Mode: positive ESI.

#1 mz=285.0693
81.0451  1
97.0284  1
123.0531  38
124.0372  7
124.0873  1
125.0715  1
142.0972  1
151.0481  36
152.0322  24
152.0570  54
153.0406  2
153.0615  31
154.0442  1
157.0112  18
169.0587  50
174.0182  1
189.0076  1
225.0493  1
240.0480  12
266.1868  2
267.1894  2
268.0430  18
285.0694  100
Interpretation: Tentative composition C9H14N2NaO7+. Likely class: Carboxylic acids and derivatives. It comes off at 187 s.
Fragment ions: 123.0531: C4H8N2NaO+ | 124.0372: C4H7NNaO2+ | 151.0481: C5H8N2NaO2+ | 152.0322: C5H7NNaO3+ | 157.0112: C4H6NaO5+ | 169.0587: C5H10N2NaO3+ | 240.0480: C8H11NNaO6+ loss of CH3NO | 268.0430: C9H11NNaO7+ loss of NH3 | 285.0694: precursor
Structure candidates for C9H14N2O7 [M+Na]+, most likely first: NC(=O)CCC(NC(=O)C(O)CC(=O)O)C(=O)O (in silico), p=0.07 | NC(=O)CCC(NC(=O)CC(O)C(=O)O)C(=O)O (in silico), p=0.03 | not listed, p=0.90

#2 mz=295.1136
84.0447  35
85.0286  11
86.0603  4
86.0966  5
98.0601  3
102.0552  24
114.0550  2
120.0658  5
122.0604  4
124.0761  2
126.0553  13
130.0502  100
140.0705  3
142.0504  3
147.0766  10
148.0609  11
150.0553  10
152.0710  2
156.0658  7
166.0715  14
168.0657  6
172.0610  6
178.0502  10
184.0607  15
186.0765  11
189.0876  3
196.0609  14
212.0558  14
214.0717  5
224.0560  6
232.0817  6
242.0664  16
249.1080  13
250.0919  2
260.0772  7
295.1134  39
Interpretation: Tentative composition C10H19N2O8+. Likely class: Carboxylic acids and derivatives. It comes off at 188 s.
Fragment ions: 84.0447: C4H6NO+ | 85.0286: C4H5O2+ | 86.0966: C5H12N+ | 102.0552: C4H8NO2+ | 120.0658: C4H10NO3+ | 122.0604: C7H8NO+ | 126.0553: C6H8NO2+ | 130.0502: C5H8NO3+ | 147.0766: C5H11N2O3+ | 148.0609: C5H10NO4+ | 150.0553: C8H8NO2+ | 156.0658: C7H10NO3+ | 166.0715: C5H12NO5+ | 168.0657: C8H10NO3+ | 172.0610: C7H10NO4+ | 178.0502: C9H8NO3+ | 184.0607: C8H10NO4+ | 186.0765: C8H12NO4+ | 196.0609: C9H10NO4+ loss of CH9NO4 | 212.0558: C9H10NO5+ loss of CH9NO3 | 214.0717: C9H12NO5+ loss of CH7NO3 | 224.0560: C10H10NO5+ loss of H9NO3 | 232.0817: C9H14NO6+ loss of CH5NO2 | 242.0664: C10H12NO6+ loss of 2 H2O + NH3 | 249.1080: C9H17N2O6+ loss of CH2O2 | 260.0772: C10H14NO7+ loss of H2O + NH3 | 295.1134: precursor

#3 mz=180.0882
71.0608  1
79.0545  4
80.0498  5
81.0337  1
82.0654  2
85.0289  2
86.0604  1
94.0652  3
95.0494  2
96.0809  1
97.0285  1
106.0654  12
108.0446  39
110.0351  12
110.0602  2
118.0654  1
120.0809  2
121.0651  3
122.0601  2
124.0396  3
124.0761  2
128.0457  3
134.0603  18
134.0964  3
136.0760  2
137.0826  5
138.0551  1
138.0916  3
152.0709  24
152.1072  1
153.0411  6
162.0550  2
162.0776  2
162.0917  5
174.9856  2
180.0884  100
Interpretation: Tentatively CN(C)c1nc2nc[nH]c2c(=O)[nH]1 or a related isomer (C7H9N5O, [M+H]+). It comes off at 191 s.
Fragment ions: 80.0498: C5H6N+ | 82.0654: C5H8N+ loss of C2H2N4O | 110.0351: C4H4N3O+ loss of C3H6N2 | 137.0826: C6H9N4+ loss of HNCO | 162.0776: C7H8N5+ loss of H2O | 180.0884: precursor
Structure candidates for C7H9N5O [M+H]+, most likely first: CN(C)c1nc2nc[nH]c2c(=O)[nH]1, p=0.42 | not listed, p=0.58

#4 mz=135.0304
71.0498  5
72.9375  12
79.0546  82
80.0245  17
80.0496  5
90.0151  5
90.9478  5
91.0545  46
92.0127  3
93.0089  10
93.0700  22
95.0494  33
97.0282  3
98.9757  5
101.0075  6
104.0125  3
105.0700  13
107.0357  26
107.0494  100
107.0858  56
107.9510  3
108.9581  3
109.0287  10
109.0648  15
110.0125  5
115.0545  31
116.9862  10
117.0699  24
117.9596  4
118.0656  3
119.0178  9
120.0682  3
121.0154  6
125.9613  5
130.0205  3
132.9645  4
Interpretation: Ion formula C5H3N4O+; adduct and structure open. A better scan would help confirm this. Some main peaks are unassigned, so the spectrum may be mixed. It comes off at 195 s.

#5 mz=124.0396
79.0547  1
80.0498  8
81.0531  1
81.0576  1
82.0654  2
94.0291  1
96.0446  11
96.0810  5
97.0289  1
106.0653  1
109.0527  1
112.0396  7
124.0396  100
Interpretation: Likely formula C6H5NO2 ([M+H]+, ion C6H6NO2+). It comes off at 197 s.
Fragment ions: 80.0498: C5H6N+ loss of CO2 | 94.0291: C5H4NO+ loss of CH2O | 96.0446: C5H6NO+ loss of CO | 97.0289: C5H5O2+ loss of HCN | 124.0396: precursor

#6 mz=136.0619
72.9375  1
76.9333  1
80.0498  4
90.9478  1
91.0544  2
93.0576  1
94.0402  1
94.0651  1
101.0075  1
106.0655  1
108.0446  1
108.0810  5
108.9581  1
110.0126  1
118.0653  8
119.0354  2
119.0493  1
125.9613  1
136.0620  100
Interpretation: Ion formula C5H6N5+; adduct and structure open. It comes off at 200 s.

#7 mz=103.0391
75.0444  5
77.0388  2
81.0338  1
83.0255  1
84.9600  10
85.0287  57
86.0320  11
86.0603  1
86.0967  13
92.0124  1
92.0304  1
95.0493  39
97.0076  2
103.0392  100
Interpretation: Losses from the precursor: H2O to 85.0287. By mass alone: 85.0287 C4H5O2+, 75.0444 C3H7O2+. Formula: undetermined. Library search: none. It comes off at 204 s.

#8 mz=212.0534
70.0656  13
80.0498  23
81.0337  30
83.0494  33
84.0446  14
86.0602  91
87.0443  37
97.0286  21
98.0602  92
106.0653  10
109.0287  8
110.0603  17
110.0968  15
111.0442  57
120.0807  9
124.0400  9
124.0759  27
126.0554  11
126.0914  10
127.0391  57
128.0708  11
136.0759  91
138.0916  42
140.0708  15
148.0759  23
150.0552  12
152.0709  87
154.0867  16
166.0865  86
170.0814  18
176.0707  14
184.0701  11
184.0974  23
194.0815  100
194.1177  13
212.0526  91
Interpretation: Tentative composition C7H11NNaO5+. Another ion of the same compound would help confirm this. It comes off at 206 s.

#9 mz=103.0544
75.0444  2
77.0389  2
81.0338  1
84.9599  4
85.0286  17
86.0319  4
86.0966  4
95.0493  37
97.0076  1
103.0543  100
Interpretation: Tentative composition C8H7+. A better scan would help confirm this. It comes off at 207 s.

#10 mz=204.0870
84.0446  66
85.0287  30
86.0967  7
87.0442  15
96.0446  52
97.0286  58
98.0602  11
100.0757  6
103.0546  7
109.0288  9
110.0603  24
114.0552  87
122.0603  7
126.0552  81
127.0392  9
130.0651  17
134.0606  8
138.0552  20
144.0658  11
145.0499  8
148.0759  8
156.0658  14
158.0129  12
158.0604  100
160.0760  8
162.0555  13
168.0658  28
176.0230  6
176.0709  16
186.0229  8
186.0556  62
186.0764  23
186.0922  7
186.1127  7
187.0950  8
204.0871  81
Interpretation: Ion formula C8H14NO5+; adduct and structure open. Likely class: Organooxygen compounds. It comes off at 207 s.
Fragment ions: 84.0446: C4H6NO+ | 85.0287: C4H5O2+ | 86.0967: C5H12N+ | 87.0442: C4H7O2+ | 96.0446: C5H6NO+ | 97.0286: C5H5O2+ | 98.0602: C5H8NO+ | 100.0757: C5H10NO+ | 109.0288: C6H5O2+ loss of C2H9NO3 | 110.0603: C6H8NO+ loss of C2H6O4 | 114.0552: C5H8NO2+ loss of C3H6O3 | 122.0603: C7H8NO+ loss of CH6O4 | 126.0552: C6H8NO2+ loss of C2H6O3 | 127.0392: C6H7O3+ loss of C2H7NO2 | 138.0552: C7H8NO2+ loss of CH6O3 | 144.0658: C6H10NO3+ loss of C2H4O2 | 145.0499: C6H9O4+ loss of C2H5NO | 156.0658: C7H10NO3+ loss of CH4O2 | 168.0658: C8H10NO3+ loss of 2 H2O | 186.0764: C8H12NO4+ loss of H2O | 204.0871: precursor
Structure candidates, most likely first: CC1=NC2C(O1)OC(CO)C(O)C2O as [M+H]+, p=0.20 | N-acetylglucosamine, CC(=O)NC1C(O)OC(CO)C(O)C1O as [M+H-H2O]+, p=0.05 | not listed, p=0.75

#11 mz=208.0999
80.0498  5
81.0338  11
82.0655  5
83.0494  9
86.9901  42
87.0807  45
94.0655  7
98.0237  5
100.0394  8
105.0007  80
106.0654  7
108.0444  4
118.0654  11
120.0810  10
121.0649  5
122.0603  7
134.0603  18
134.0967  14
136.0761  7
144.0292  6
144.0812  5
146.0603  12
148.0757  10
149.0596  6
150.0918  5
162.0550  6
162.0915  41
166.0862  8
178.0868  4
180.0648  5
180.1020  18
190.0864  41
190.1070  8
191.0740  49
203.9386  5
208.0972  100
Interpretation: Losses from the precursor: NH3 to 191.0740. Formula candidates: C8H18NO3S+ (score 0.63, explains 57%). The first would be C8H17NO3S as [M+H]+. Assuming C8H18NO3S+: peaks explained: 191.0740 C8H15O3S+, 136.0761 C8H10NO+, 122.0603 C7H8NO+, 121.0649 C8H9O+, 120.0810 C8H10N+, 118.0654 C8H8N+, 108.0444 C6H6NO+, 106.0654 C7H8N+, 105.0007 C3H5O2S+, 100.0394 C4H6NO2+, 98.0237 C4H4NO2+, 94.0655 C6H8N+, 87.0807 C5H11O+, 86.9901 C3H3OS+, 83.0494 C5H7O+, 82.0655 C5H8N+, 81.0338 C5H5O+, 80.0498 C5H6N+. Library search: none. It comes off at 209 s.

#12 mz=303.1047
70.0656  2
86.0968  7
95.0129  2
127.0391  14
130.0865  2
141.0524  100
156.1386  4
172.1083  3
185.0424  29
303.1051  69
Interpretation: Tentative composition C11H20NaO8+. It comes off at 209 s.
Fragment ions: 127.0391: C6H7O3+ | 141.0524: C5H10NaO3+ | 185.0424: C6H10NaO5+ | 303.1051: precursor

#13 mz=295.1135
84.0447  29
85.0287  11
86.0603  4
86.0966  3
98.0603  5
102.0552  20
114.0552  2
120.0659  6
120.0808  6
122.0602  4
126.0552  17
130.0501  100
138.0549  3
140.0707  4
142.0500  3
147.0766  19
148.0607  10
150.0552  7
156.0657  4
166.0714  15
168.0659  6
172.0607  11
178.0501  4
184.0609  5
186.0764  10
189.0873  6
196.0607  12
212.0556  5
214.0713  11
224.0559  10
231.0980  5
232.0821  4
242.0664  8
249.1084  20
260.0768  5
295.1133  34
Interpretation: Tentative composition C10H19N2O8+. Likely class: Carboxylic acids and derivatives. It comes off at 212 s.
Fragment ions: 84.0447: C4H6NO+ | 85.0287: C4H5O2+ | 86.0603: C4H8NO+ | 98.0603: C5H8NO+ | 102.0552: C4H8NO2+ | 120.0659: C4H10NO3+ | 120.0808: C8H10N+ | 126.0552: C6H8NO2+ | 130.0501: C5H8NO3+ | 140.0707: C7H10NO2+ | 147.0766: C5H11N2O3+ | 148.0607: C5H10NO4+ | 150.0552: C8H8NO2+ | 156.0657: C7H10NO3+ | 166.0714: C5H12NO5+ | 168.0659: C8H10NO3+ | 172.0607: C7H10NO4+ | 178.0501: C9H8NO3+ | 184.0609: C8H10NO4+ | 186.0764: C8H12NO4+ | 189.0873: C7H13N2O4+ | 196.0607: C9H10NO4+ loss of CH9NO4 | 212.0556: C9H10NO5+ loss of CH9NO3 | 214.0713: C9H12NO5+ loss of CH7NO3 | 224.0559: C10H10NO5+ loss of H9NO3 | 231.0980: C9H15N2O5+ loss of CH2O2 + H2O | 232.0821: C9H14NO6+ loss of CH5NO2 | 242.0664: C10H12NO6+ loss of 2 H2O + NH3 | 249.1084: C9H17N2O6+ loss of CH2O2 | 260.0768: C10H14NO7+ loss of H2O + NH3 | 295.1133: precursor

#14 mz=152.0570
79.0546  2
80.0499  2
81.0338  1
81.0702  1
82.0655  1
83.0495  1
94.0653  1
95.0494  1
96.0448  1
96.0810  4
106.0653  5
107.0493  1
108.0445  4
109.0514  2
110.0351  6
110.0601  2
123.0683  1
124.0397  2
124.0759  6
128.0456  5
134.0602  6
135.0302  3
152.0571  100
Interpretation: Ion formula C5H6N5O+; adduct and structure open. It comes off at 213 s.

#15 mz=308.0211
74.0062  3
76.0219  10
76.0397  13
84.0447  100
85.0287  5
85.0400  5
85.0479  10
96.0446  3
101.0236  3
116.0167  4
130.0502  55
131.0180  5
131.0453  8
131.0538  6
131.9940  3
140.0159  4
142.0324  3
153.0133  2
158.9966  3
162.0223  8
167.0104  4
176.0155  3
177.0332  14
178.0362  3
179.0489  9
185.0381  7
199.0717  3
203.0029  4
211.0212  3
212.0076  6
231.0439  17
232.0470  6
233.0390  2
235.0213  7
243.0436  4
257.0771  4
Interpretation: By mass alone: 84.0447 C4H6NO+, 76.0397 C2H6NO2+. Often a marker: 84.0447 (glutamate or glutamine fragment); isomers are possible. Formula: undetermined. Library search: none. It comes off at 215 s.

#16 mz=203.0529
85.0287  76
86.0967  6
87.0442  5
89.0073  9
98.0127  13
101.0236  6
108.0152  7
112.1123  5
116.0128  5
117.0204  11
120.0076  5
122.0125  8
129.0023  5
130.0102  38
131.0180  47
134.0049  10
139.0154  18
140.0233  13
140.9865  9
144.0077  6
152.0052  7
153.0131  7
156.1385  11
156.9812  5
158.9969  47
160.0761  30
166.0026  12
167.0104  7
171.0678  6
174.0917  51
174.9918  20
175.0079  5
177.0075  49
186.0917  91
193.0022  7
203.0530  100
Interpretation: Tentative composition C6H12NaO6+. A better scan would help confirm this. Some main peaks are unassigned, so the spectrum may be mixed. It comes off at 217 s.

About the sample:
Organism: Solanum lycopersicum
Mass spectrometer: Q Exactive
Material: Core
Extract: methanol-water (1:1)
Method: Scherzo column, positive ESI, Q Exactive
Data set: Tomato Endophyte Positive Mode
Repository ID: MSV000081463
